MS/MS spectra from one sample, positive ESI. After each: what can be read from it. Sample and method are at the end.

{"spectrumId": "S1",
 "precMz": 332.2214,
 "msms": [[70.0731,3],[72.0883,10],[74.0680,6],[86.1039,11],[101.0776,11],[105.0637,4],[110.0772,5],[110.1031,4],[120.0870,10],[121.0898,5],[128.1125,21],[129.1091,9],[132.0510,16],[136.0821,4],[155.1234,5],[173.1339,100,"C13H17+"],[174.1372,7],[187.1492,9,"C14H19+"],[201.1279,5,"C14H17O+"],[244.1136,6],[330.1234,6]]}
-> C15H30N3O5+; most likely C15H29N3O5 as [M+H]+. No structure assigned. RT = 175 s.
Ranked candidates for C15H29N3O5 [M+H]+: Thr-Val-Leu, CC(C)CC(NC(=O)C(NC(=O)C(N)C(C)O)C(C)C)C(=O)O, p=12%; Thr-Val-Ile, CCC(C)C(NC(=O)C(NC(=O)C(N)C(C)O)C(C)C)C(=O)O, p=4%; Ser-Ile-Ile, CCC(C)C(NC(=O)C(NC(=O)C(N)CO)C(C)CC)C(=O)O, p=3%; none of these, p=81%

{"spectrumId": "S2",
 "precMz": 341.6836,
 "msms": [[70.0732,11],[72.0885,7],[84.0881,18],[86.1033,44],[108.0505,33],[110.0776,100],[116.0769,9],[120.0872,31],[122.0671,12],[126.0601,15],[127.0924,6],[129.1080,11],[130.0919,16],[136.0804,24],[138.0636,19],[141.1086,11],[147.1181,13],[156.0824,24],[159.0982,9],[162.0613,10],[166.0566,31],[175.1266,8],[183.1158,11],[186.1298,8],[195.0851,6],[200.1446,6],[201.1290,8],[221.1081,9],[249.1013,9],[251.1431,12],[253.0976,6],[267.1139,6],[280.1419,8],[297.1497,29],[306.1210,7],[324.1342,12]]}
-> Not annotated. RT = 175 s

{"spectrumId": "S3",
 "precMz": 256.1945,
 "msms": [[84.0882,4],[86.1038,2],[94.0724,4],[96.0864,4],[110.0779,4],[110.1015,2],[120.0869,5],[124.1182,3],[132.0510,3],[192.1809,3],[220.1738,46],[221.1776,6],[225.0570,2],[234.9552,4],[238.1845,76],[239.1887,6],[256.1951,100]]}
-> Losses from the precursor: H2O to 238.1845, 2 H2O to 220.1738. RT = 177 s

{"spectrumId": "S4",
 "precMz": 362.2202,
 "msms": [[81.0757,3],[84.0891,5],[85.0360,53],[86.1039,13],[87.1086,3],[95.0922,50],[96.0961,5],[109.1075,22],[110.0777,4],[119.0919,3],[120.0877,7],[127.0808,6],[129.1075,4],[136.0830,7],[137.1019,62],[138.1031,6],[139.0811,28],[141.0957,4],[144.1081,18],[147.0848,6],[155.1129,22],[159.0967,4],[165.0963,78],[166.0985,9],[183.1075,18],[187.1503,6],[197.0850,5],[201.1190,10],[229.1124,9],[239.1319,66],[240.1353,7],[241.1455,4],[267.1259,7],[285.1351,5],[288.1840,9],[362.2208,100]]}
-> Ion formula probably C17H32NO7+. Some main peaks are unassigned, so the spectrum may be mixed. RT = 178 s

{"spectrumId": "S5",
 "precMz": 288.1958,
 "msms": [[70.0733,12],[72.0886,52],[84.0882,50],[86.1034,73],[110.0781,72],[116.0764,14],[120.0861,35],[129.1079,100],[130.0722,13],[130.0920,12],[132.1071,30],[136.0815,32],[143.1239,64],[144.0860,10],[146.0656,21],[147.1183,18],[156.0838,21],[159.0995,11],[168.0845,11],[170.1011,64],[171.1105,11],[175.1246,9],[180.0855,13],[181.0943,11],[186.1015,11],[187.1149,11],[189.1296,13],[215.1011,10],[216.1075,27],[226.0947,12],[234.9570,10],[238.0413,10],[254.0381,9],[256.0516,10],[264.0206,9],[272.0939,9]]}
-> C13H26N3O4+; most likely C13H25N3O4 as [M+H]+. No structure assigned. Some main peaks are unassigned, so the spectrum may be mixed. RT = 178 s

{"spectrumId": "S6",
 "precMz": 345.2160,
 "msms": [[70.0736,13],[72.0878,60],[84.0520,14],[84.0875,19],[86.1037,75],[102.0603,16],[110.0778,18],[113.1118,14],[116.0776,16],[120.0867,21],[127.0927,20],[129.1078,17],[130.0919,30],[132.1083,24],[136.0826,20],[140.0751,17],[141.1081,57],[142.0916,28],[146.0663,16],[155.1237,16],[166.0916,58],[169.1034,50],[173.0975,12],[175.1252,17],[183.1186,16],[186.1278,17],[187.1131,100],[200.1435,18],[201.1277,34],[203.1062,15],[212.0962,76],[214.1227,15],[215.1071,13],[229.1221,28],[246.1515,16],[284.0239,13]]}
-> C15H29N4O5+; most likely C15H28N4O5 as [M+H]+. No structure assigned. Some main peaks are unassigned, so the spectrum may be mixed. RT = 180 s

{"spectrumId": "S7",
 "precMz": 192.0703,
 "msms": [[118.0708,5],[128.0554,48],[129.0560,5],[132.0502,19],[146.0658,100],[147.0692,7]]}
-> Losses from the precursor: CH2O2 to 146.0658, C2H4O2 to 132.0502. RT = 181 s

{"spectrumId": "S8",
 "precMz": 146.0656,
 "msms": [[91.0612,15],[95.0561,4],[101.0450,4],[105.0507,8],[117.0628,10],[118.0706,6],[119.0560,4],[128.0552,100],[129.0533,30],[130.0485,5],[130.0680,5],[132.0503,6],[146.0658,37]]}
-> Ion formula probably C6H12NOS+. This scan alone may not settle the call. RT = 181 s

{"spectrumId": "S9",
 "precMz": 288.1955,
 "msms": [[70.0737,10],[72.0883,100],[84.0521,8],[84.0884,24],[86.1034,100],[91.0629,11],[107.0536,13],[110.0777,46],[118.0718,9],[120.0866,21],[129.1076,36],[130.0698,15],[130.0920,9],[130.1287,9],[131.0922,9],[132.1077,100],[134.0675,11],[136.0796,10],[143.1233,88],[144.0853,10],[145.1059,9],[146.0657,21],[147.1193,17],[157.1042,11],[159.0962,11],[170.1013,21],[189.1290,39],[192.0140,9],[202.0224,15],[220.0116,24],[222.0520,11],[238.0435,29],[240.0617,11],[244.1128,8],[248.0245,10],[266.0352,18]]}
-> Ion formula probably C13H26N3O4+. This scan alone may not settle the call. Some main peaks are unassigned, so the spectrum may be mixed. RT = 182 s

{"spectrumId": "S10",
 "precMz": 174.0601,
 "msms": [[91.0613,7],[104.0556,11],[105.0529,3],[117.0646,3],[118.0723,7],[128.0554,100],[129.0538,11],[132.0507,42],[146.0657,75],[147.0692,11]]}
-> Ion formula probably C7H12NO2S+. Another ion of the same compound would help confirm this. RT = 183 s

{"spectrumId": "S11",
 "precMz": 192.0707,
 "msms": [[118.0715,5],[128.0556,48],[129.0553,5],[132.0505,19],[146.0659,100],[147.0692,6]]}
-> Losses from the precursor: CH2O2 to 146.0659, C2H4O2 to 132.0505, CH2O2 + H2O to 128.0556. RT = 184 s

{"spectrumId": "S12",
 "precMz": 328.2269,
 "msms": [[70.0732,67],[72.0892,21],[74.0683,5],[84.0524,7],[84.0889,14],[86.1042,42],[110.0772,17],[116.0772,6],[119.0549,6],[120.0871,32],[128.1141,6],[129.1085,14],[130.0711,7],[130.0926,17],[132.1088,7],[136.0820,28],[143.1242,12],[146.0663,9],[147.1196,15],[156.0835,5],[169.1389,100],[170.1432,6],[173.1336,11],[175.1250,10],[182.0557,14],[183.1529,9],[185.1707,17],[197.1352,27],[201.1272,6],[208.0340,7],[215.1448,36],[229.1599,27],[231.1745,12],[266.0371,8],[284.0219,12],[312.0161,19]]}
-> Ion formula probably C16H30N3O4+. This scan alone may not settle the call. Some main peaks are unassigned, so the spectrum may be mixed. RT = 186 s

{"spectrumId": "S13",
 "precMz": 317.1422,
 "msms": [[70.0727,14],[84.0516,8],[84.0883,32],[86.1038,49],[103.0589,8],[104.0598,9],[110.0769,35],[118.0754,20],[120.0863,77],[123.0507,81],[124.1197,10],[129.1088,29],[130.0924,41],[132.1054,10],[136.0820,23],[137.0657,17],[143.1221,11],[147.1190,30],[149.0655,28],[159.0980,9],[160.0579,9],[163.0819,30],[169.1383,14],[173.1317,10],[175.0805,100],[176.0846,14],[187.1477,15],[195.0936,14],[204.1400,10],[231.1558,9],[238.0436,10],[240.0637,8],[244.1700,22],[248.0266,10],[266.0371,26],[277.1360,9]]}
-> Ion formula probably C18H21O5+. This scan alone may not settle the call. Some main peaks are unassigned, so the spectrum may be mixed. RT = 188 s

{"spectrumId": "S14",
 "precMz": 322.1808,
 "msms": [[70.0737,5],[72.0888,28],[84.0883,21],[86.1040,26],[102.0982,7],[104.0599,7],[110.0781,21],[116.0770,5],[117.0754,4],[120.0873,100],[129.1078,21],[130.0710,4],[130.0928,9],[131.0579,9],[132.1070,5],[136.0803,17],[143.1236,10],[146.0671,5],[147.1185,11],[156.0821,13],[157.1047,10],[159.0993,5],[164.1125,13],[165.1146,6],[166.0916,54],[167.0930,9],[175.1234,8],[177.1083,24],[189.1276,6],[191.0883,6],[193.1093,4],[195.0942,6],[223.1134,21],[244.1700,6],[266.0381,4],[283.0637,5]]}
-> Ion formula probably C16H24N3O4+. This scan alone may not settle the call. Some main peaks are unassigned, so the spectrum may be mixed. RT = 188 s

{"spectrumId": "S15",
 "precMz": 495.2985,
 "msms": [[84.0885,2],[98.1026,1],[100.0824,3],[110.0777,1],[112.1185,7],[129.1448,4],[136.0812,1],[155.1234,9],[169.1393,2],[171.1545,2],[212.1810,1],[213.0959,2],[223.1591,2],[225.0953,7],[226.0992,1],[229.2068,3],[230.0809,1],[253.0904,3],[271.1011,3],[324.1636,2,"C20H22NO3+"],[350.1786,5,"C22H24NO3+"],[351.1824,1],[368.1912,2],[369.1862,1],[407.2383,1],[421.2141,10,"C25H29N2O4+ loss of C3H10N2"],[422.2191,3],[438.2416,2,"C25H32N3O4+ loss of C3H7N"],[452.2568,8,"C26H34N3O4+ loss of C2H5N"],[453.2607,3],[466.2726,27,"C27H36N3O4+ loss of CH3N"],[467.2765,10],[468.2789,1],[478.2724,11,"C28H36N3O4+ loss of NH3"],[479.2755,5],[495.2990,100,"precursor"]]}
-> C28H39N4O4+; most likely C28H38N4O4 as [M+H]+. No structure assigned. Class: Macrolactams. RT = 191 s.
Ranked candidates for C28H38N4O4 [M+H]+: O=C1CC2NCCCNCCCCN(CCCN1)C(=O)CCc1ccc(O)c(c1)Oc1ccc2cc1 (in silico), p=17%; none of these, p=83%

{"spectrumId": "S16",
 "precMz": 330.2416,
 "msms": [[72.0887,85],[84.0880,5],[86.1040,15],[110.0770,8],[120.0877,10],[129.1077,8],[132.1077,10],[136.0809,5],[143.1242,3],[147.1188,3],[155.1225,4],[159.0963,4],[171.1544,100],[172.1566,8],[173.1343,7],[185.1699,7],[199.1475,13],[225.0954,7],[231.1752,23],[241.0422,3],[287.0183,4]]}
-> Ion formula probably C16H32N3O4+. Some main peaks are unassigned, so the spectrum may be mixed. RT = 193 s

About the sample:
Source: Mus musculus
Acquired on: impact
Preparation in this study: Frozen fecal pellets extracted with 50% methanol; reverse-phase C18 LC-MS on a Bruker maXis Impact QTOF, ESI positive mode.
Latitude and longitude as deposited: 32.84 N, 117.26 W
Health: Chagas disease (infected)
Infection phase: post
Treatment: Trypanosoma cruzi infection (CL+Luc)
Time: day 7 post-infection
Method: LC-MS C18 positive ESI, maXis Impact
Extract: 50% methanol
Material: feces
Tags: Chagas, fecal, Trypanosoma cruzi
Accession: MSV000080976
